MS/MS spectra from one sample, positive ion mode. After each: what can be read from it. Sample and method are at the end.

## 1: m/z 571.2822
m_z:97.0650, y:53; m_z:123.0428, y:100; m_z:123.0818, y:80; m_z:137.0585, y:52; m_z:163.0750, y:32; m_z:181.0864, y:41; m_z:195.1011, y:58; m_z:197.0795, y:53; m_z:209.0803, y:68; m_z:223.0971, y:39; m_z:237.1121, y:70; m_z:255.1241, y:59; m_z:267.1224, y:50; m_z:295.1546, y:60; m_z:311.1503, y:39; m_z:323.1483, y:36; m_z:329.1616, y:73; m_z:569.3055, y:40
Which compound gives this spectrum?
Formula candidates: C32H44O7P+ 0.10. Fragments with one fitting formula: 123.0818 C8H11O+. RT = 9.8 min

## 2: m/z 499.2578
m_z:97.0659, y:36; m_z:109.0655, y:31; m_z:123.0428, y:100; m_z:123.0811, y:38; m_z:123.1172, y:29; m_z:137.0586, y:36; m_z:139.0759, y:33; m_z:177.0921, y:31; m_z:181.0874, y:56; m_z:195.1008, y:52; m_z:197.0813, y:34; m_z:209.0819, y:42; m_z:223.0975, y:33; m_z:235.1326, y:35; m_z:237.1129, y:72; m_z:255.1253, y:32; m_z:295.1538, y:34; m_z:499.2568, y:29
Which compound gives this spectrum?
Fragments with one fitting formula: 123.1172 C9H15+. RT = 9.7 min

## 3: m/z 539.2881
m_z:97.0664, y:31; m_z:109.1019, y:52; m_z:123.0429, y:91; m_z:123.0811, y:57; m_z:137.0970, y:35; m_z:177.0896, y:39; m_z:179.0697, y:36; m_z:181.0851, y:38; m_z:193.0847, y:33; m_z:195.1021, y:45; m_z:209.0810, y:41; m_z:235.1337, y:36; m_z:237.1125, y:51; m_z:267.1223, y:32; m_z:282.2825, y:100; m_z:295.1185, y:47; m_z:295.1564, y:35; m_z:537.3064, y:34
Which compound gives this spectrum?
Fragments with one fitting formula: 109.1019 C8H13+. RT = 9.7 min

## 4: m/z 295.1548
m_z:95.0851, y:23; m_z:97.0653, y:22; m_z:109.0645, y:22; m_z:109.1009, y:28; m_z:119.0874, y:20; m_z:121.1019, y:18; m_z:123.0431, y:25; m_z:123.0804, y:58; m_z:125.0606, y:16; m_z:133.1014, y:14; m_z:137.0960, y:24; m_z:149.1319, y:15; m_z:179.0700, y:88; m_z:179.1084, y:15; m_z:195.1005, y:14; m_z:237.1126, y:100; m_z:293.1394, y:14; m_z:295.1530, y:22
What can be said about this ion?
Tentative composition C14H24NaO5+. This scan alone may not settle the call. (p = 0.62). RT = 10.1 min.
Peak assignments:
  95.0851 C7H11+
  97.0653 C6H9O+
  109.0645 C7H9O+
  109.1009 C8H13+
  121.1019 C9H13+
  123.0804 C8H11O+
  125.0606 C7H9O2+
  133.1014 C10H13+
  137.0960 C9H13O+
  149.1319 C11H17+
  295.1530 C14H24NaO5+ (precursor)

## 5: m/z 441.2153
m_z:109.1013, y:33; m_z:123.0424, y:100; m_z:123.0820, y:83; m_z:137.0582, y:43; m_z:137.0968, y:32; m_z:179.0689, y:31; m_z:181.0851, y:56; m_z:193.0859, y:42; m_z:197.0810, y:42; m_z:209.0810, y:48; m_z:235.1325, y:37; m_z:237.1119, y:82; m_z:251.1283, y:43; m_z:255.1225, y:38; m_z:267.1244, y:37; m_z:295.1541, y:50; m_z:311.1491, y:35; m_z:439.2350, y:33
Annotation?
Losses from the precursor: C6H10O4 to 295.1541. Fragments with one fitting formula: 109.1013 C8H13+. RT = 9.7 min

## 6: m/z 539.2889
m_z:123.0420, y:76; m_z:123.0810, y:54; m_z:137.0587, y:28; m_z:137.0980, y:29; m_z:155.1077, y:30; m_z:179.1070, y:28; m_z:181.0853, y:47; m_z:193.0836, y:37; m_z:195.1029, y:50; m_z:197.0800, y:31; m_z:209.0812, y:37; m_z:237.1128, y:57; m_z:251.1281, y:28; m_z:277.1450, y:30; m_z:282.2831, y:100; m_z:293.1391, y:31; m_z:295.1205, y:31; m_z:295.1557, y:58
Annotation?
Not annotated. RT = 9.8 min

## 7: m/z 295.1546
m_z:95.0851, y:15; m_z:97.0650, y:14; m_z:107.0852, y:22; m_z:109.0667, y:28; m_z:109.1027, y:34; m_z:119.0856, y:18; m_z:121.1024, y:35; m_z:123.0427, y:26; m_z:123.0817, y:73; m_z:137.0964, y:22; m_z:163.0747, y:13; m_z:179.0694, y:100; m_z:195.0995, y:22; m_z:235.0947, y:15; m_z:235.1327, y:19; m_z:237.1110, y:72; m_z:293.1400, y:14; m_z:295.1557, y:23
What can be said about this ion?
Tentative composition C14H24NaO5+. This scan alone may not settle the call. (p = 0.68). RT = 10.0 min.
Peak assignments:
  95.0851 C7H11+
  97.0650 C6H9O+
  107.0852 C8H11+
  109.1027 C8H13+
  119.0856 C9H11+
  121.1024 C9H13+
  123.0817 C8H11O+
  137.0964 C9H13O+
  179.0694 C8H12NaO3+
  235.0947 C11H16NaO4+ (C3H8O lost)
  235.1327 C14H19O3+ (H5NaO2 lost)

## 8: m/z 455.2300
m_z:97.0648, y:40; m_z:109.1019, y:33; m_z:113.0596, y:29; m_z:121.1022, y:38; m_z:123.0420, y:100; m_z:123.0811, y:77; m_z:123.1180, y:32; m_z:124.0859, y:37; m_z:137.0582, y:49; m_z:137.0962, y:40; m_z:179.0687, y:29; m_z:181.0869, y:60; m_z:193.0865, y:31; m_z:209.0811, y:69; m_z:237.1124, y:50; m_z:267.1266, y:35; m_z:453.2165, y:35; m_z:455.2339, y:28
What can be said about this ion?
Tentative composition C21H36NaO9+. This scan alone may not settle the call. (p = 0.60). RT = 9.9 min.
Peak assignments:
  97.0648 C6H9O+
  109.1019 C8H13+
  113.0596 C6H9O2+
  121.1022 C9H13+
  123.0420 C5H8NaO2+
  123.0811 C8H11O+
  123.1180 C9H15+
  137.0962 C9H13O+
  181.0869 C10H13O3+
  193.0865 C11H13O3+
  209.0811 C11H13O4+
  237.1124 C13H17O4+

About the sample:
Organism: Homo sapiens
Acquired on: maXis
Preparation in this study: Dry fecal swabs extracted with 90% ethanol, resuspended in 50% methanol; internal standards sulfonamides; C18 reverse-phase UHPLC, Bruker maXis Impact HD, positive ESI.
Sample metadata: extract: 90% ethanol, resuspended in 50% methanol; material: feces (swab extract); method: C18 RP-UHPLC, positive ESI, Bruker maXis Impact HD
Study: feeding study
